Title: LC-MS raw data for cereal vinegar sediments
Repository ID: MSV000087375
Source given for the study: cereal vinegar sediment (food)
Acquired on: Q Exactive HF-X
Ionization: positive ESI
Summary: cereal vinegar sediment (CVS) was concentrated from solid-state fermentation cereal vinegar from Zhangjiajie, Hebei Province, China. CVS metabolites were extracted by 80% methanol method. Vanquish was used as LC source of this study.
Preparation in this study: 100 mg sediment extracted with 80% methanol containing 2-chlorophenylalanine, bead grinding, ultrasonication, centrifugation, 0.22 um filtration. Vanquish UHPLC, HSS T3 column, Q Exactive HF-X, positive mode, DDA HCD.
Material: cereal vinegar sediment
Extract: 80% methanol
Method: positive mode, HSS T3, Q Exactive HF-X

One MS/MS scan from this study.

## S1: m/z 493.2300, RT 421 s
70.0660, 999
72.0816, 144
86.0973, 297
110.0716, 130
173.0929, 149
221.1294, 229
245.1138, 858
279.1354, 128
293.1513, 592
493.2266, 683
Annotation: Fragments with one fitting formula: 173.0929 C7H13N2O3+, 110.0716 C5H8N3+, 86.0973 C5H12N+, 72.0816 C4H10N+, 70.0660 C4H8N+. Commonly read as 86.0973 (leucine or isoleucine immonium), 70.0660 (proline immonium), though other structures fit.
